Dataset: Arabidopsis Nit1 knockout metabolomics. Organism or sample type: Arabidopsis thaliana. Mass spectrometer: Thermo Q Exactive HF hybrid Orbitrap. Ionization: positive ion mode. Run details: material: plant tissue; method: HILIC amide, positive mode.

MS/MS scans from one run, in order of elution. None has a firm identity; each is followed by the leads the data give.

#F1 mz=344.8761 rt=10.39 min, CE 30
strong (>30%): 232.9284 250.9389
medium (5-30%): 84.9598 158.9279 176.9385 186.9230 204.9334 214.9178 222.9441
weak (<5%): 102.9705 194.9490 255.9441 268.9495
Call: Reads as inorganic or metal-containing ion. (p = 0.80)

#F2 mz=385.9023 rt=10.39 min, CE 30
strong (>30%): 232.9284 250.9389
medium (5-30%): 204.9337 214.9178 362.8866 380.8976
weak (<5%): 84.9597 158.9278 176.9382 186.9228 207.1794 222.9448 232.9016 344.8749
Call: Reads as inorganic or metal-containing ion. (p = 0.80)

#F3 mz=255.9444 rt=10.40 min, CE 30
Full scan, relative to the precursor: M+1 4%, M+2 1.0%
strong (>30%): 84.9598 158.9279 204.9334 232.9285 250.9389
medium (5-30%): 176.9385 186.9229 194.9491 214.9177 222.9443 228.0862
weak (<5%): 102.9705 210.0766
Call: Reads as inorganic or metal-containing ion. (p = 0.80)

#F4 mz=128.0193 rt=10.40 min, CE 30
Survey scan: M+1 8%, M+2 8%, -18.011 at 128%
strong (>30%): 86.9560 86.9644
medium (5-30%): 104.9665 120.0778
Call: Reads as inorganic or metal-containing ion. This scan alone may not settle the call. (p = 0.78)

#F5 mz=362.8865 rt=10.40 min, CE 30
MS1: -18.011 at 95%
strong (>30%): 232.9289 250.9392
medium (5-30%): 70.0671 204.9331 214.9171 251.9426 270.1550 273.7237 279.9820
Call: Reads as inorganic or metal-containing ion. (p = 0.80)

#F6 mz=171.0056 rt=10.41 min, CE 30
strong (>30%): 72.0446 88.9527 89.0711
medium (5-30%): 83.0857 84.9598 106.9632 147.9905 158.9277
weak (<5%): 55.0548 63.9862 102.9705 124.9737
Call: Reads as inorganic or metal-containing ion. This scan alone may not settle the call. (p = 0.78)

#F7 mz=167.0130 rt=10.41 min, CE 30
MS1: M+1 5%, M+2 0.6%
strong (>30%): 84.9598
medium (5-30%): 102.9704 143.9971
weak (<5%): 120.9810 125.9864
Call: Reads as inorganic or metal-containing ion. (p = 0.80)

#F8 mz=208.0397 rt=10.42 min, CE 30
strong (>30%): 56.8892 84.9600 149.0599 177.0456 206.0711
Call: Reads as inorganic or metal-containing ion. This scan alone may not settle the call. (p = 0.78)

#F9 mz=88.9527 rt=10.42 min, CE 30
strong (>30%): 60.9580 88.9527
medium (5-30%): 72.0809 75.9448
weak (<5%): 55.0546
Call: Reads as inorganic or metal-containing ion. (p = 0.80)

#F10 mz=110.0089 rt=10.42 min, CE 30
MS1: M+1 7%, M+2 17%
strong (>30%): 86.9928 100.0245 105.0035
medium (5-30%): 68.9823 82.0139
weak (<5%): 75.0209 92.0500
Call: Likely magnesium adduct ion: MgC3H4NO2+. (p = 0.97)

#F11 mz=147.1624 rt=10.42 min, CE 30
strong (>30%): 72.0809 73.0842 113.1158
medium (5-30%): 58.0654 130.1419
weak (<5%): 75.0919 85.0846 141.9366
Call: Low-mass fragments fit 72.0809 C4H10N+, 58.0654 C3H8N+. The spectrum may be mixed.

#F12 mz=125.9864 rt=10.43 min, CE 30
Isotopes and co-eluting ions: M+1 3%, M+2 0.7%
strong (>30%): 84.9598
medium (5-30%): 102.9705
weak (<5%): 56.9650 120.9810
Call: Likely calcium adduct ion: CaC3H4NO2+. (p = 0.65)

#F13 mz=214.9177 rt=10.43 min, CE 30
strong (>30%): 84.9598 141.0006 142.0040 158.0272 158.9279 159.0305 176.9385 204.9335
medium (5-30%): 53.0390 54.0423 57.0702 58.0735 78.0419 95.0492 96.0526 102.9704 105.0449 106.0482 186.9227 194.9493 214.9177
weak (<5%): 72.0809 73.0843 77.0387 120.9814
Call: Reads as inorganic or metal-containing ion. This scan alone may not settle the call. (p = 0.78) The spectrum may be mixed.

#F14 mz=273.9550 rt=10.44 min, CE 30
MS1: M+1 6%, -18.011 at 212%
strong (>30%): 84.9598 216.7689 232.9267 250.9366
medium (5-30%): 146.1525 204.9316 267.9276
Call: Reads as inorganic or metal-containing ion. (p = 0.80)

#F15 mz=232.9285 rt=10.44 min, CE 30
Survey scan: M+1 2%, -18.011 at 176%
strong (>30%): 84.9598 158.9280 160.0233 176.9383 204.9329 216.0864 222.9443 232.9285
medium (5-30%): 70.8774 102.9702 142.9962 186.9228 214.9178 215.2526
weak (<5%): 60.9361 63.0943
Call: Reads as inorganic or metal-containing ion. (p = 0.80)

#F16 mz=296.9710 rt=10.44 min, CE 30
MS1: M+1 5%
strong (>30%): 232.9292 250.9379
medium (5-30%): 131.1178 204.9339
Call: Reads as inorganic or metal-containing ion. This scan alone may not settle the call. (p = 0.78)
